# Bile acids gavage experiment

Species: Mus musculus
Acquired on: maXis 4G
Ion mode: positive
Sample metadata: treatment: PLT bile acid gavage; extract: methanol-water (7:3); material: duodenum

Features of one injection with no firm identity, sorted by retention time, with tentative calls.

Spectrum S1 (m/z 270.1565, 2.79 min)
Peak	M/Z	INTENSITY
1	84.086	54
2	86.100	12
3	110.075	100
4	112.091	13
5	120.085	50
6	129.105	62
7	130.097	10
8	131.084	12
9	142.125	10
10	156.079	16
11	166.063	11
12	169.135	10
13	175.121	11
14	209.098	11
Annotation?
Low-mass fragments fit 130.097 C5H12N3O+. No confident formula. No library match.

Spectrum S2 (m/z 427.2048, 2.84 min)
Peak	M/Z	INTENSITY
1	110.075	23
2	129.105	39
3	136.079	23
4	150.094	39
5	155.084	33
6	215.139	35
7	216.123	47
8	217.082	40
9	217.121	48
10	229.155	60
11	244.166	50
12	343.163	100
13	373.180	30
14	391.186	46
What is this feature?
Ion formula probably C20H31N2O8+.
Annotated peaks: 215.139 C10H19N2O3+; 216.123 C10H18NO4+; 217.082 C8H13N2O5+; 229.155 C11H21N2O3+; 343.163 C16H25NO7+•; 391.186 C20H27N2O6+

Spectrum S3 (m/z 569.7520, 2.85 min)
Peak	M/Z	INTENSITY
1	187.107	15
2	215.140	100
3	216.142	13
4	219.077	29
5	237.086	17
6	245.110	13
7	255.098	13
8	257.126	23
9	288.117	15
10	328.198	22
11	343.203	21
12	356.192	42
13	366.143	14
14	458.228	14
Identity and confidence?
No confident formula. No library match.

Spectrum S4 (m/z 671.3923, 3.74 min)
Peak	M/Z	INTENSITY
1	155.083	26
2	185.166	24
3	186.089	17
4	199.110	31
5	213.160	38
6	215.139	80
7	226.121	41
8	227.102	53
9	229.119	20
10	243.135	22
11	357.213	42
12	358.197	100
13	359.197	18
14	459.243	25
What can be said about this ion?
Ion C31H55N6O10+, likely [M+H]+ of C31H54N6O10; structure open. This scan alone may not settle the call.
Annotated peaks: 185.166 C10H21N2O+; 199.110 C12H13N3+•; 213.160 C11H21N2O2+; 215.139 C10H19N2O3+; 227.102 C10H15N2O4+; 358.197 C16H28N3O6+

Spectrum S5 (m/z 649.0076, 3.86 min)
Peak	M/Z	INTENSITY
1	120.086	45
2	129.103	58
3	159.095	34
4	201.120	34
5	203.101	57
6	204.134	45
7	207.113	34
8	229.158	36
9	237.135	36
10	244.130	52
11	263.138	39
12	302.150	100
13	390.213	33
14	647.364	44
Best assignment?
Low-mass fragments fit 129.103 C6H13N2O+. No confident formula. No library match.

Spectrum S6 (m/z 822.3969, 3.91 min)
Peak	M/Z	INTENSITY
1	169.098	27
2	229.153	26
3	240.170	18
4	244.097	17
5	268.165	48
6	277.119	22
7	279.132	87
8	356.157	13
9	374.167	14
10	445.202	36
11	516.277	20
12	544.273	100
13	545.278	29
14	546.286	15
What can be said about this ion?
Ion C41H56N7O11+, likely [M+H]+ of C41H55N7O11; structure open. Likely class: Carboxylic acids and derivatives.
Annotated peaks: 169.098 C8H13N2O2+; 244.097 C14H14NO3+; 268.165 C13H22N3O3+

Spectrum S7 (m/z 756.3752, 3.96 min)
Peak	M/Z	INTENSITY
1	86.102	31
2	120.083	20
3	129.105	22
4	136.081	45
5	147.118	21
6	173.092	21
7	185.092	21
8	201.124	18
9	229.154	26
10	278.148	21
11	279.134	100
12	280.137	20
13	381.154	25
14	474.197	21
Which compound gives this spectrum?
Low-mass fragments fit 173.092 C7H13N2O3+, 147.118 C11H15+. No confident formula. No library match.

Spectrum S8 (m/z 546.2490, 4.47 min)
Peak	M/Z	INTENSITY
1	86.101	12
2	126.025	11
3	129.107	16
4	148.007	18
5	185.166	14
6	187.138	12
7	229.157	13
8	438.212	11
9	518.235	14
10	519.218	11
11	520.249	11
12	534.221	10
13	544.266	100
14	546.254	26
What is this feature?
No confident formula. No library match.
